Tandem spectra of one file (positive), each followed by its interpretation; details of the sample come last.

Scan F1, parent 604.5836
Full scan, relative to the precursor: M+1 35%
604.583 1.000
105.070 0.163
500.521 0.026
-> Tentative formulas, best first: C43H74N+ (49% of fragment height). If C43H74N+: fragments: 500.521 C35H66N+, 105.070 C8H9+. tR 548 s. Collision energy 35.

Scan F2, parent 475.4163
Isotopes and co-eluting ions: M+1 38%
107.049 1.000 [C7H7O+]
149.060 0.391 [C9H9O2+]
163.112 0.146 [C11H15O+]
-> [M+H]+ of C31H54O3; a weak lead is octadecyl 3-(3-tert-butyl-4-hydroxyphenyl)propanoate, CCCCCCCCCCCCCCCCCCOC(=O)CCc1ccc(O)c(C(C)(C)C)c1 or something close to it. Estimated probability 0.52. tR 549 s. Collision energy 35.
Possible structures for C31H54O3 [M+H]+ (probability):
- octadecyl 3-(3-tert-butyl-4-hydroxyphenyl)propanoate, CCCCCCCCCCCCCCCCCCOC(=O)CCc1ccc(O)c(C(C)(C)C)c1: 0.41
- tetradecyl 3-(3,5-ditert-butyl-4-hydroxyphenyl)propanoate, CCCCCCCCCCCCCCOC(=O)CCc1cc(C(C)(C)C)c(O)c(C(C)(C)C)c1: 0.04
- other: 0.55

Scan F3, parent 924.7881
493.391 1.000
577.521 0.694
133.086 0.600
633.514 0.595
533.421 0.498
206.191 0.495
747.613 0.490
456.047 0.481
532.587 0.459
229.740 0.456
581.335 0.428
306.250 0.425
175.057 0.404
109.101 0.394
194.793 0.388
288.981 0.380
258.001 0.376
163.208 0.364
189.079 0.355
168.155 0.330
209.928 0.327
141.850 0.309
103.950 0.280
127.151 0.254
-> Best ion formula, uncertain: C55H106NO9+. This scan alone may not settle the call. The spectrum may be mixed. tR 550 s. Collision energy 35.

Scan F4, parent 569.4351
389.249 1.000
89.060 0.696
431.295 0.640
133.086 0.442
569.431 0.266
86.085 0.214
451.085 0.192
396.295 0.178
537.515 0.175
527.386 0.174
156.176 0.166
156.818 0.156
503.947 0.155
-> Best ion formula, uncertain: C35H62KO3+. Another ion of the same compound would help confirm this. tR 550 s. Collision energy 35.

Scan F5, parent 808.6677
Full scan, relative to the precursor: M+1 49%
509.385 1.000 [C30H53O6+]
227.128 0.379 [C12H19O4+]
773.631 0.355 [C48H85O7+ (loss of H2O + NH3)]
603.537 0.321 [C39H71O4+]
264.269 0.154 [C18H34N+]
491.376 0.150
125.096 0.082 [C8H13O+]
189.112 0.080 [C9H17O4+]
135.117 0.066 [C10H15+]
262.253 0.066 [C18H32N+]
269.099 0.059
173.930 0.058
276.747 0.056
201.934 0.052
149.134 0.049
163.876 0.047
95.086 0.043 [C7H11+]
128.930 0.041
-> Best ion formula, uncertain: C48H90NO8+. tR 551 s. Collision energy 35.

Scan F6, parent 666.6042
89.060 1.000
311.296 0.561 [C20H39O2+]
87.044 0.554 [C4H7O2+]
133.086 0.408
648.625 0.312
109.102 0.287 [C8H13+]
121.101 0.278 [C9H13+]
378.115 0.271
464.286 0.260
92.045 0.251
281.328 0.246
333.698 0.246
122.085 0.243
96.061 0.242
350.308 0.239
222.939 0.225
636.898 0.216
-> Best ion formula, uncertain: C41H80NO5+. tR 552 s. Collision energy 35.

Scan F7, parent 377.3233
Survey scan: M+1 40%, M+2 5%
69.070 1.000 [C5H9+]
377.322 0.524 [C28H41+ precursor]
83.085 0.314 [C6H11+]
81.070 0.229 [C6H9+]
251.180 0.205 [C19H23+]
252.188 0.194 [C19H24+•]
253.195 0.162 [C19H25+]
89.060 0.139
183.117 0.128 [C14H15+]
157.101 0.093 [C12H13+]
237.164 0.093 [C18H21+]
293.227 0.091 [C22H29+ (loss of C6H12)]
125.133 0.089 [C9H17+]
71.085 0.087 [C5H11+]
95.086 0.085 [C7H11+]
109.101 0.075 [C8H13+]
197.133 0.065 [C15H17+]
225.164 0.062 [C17H21+]
199.148 0.060 [C15H19+]
211.148 0.057 [C16H19+]
307.242 0.055 [C23H31+ (loss of C5H10)]
195.123 0.054
107.086 0.049 [C8H11+]
213.164 0.047 [C16H21+]
143.085 0.047 [C11H11+]
155.085 0.045 [C12H11+]
133.086 0.044
67.054 0.043 [C5H7+]
85.101 0.041 [C6H13+]
-> Ion C28H41+, likely [M+H-2H2O]+ of C28H44O2; structure open. Estimated probability 0.82. tR 553 s. Collision energy 35.
Possible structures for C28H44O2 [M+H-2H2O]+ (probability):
- 5,6-Epoxyergosterol, CC(C)C(C)C=CC(C)C1CCC2C3=CC4OC45CC(O)CCC5(C)C3CCC21C: 0.20
- CC(C)C(C)C=CC(C)C1CCC2C3=CCC4(O)CC(O)CCC4(C)C3=CCC21C (in silico): 0.04
- CC(C)C(C)C=CC(C)C1CCC2C3=CC(O)C4=CC(O)CCC4(C)C3CCC21C (in silico): 0.04
- other: 0.72

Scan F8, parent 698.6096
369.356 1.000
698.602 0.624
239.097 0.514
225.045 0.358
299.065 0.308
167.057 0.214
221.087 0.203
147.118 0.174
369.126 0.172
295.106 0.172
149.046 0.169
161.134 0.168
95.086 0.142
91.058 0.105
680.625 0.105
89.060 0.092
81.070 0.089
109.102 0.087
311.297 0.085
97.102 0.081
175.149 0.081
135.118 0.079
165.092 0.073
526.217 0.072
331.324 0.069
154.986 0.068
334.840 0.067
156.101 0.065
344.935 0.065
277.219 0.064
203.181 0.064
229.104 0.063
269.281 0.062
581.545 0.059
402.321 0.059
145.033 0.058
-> Small ions: 149.046 C6H5N4O+, 97.102 C7H13+, 95.086 C7H11+, 89.060 C4H9O2+, 81.070 C6H9+. The spectrum may be mixed. tR 553 s. Collision energy 35.

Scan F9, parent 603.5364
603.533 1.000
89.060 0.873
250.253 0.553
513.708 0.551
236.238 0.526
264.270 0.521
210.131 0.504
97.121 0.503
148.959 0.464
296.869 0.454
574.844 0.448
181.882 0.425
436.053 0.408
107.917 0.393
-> The ion is C39H71O4+. This scan alone may not settle the call. Some main peaks are unassigned, so the spectrum may be mixed. The spectrum may be mixed. tR 555 s. Collision energy 35.

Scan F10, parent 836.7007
89.060 1.000
133.086 0.799
264.269 0.752 [C18H34N+]
818.651 0.657
177.112 0.448
656.637 0.269 [C44H82NO2+]
221.139 0.248
262.252 0.177
117.091 0.174 [C6H13O2+]
546.390 0.174
165.091 0.166 [C10H13O2+]
95.086 0.165 [C7H11+]
437.787 0.163
131.071 0.155 [C6H11O3+]
339.933 0.149
266.098 0.138
260.220 0.137
265.965 0.137
242.960 0.137
322.386 0.121
121.101 0.111 [C9H13+]
128.021 0.110
113.884 0.109
148.015 0.109
165.998 0.108 [C3H4NO7+]
109.101 0.097 [C8H13+]
93.070 0.094 [C7H9+]
96.913 0.071
-> Best ion formula, uncertain: C50H94NO8+. This scan alone may not settle the call. Estimated probability 0.90. The spectrum may be mixed. tR 555 s. Collision energy 35.

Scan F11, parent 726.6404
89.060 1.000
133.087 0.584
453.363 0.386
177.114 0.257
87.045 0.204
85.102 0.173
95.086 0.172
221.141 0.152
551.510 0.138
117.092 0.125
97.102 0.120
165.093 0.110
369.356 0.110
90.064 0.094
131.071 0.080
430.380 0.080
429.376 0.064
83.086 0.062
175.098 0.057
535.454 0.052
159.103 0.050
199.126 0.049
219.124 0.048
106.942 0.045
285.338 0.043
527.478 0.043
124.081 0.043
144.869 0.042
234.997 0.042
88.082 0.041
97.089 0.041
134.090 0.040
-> Small ions: 89.060 C4H9O2+, 87.045 C4H7O2+, 85.102 C6H13+, 83.086 C6H11+. The spectrum may be mixed. tR 556 s. Collision energy 35.

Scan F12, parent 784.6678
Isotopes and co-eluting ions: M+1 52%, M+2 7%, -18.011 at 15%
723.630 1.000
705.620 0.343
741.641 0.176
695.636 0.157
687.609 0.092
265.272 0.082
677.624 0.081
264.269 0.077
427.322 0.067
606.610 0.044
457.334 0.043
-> Best ion formula, uncertain: C46H90NO8+. tR 556 s. Collision energy 35.

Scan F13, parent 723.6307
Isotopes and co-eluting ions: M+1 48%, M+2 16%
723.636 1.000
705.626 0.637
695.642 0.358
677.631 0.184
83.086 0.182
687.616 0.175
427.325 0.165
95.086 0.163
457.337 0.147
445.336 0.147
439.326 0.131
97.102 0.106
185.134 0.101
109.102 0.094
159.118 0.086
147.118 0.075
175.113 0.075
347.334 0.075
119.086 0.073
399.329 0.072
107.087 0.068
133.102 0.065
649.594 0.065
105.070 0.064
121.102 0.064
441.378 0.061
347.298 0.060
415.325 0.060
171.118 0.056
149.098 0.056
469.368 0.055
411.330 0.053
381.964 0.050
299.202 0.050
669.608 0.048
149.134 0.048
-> Small ions: 109.102 C8H13+, 105.070 C8H9+. tR 556 s. Collision energy 35.

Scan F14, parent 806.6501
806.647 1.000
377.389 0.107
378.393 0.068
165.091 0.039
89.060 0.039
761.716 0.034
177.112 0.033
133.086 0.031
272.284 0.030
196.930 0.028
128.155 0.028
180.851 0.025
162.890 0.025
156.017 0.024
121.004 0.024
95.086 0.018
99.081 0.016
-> The ion is C46H89NNaO8+. Another ion of the same compound would help confirm this. The spectrum may be mixed. tR 557 s. Collision energy 35.

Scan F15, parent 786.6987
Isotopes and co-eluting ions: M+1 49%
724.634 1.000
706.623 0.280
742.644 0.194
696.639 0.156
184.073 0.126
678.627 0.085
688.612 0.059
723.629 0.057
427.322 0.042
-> The ion is C50H92NO5+. This scan alone may not settle the call. tR 558 s. Collision energy 35.

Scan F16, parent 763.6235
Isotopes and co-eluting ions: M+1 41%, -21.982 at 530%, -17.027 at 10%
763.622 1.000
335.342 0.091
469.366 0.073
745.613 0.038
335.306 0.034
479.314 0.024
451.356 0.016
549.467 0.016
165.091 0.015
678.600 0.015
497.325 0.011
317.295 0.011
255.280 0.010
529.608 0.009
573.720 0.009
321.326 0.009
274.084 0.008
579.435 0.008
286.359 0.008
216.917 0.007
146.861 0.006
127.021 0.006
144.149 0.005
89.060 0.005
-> Precursor loses H2O to 745.613. Small ions: 89.060 C4H9O2+. tR 558 s. Collision energy 35.

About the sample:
Source: Homo sapiens
MS platform: Obitrap ID-X Tribrid
Material: tibial bone
Time: 219 days post-mortem
Clinical group: deceased body donor
Method: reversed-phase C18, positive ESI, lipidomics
Decomposition stage: Skeletonised
Title: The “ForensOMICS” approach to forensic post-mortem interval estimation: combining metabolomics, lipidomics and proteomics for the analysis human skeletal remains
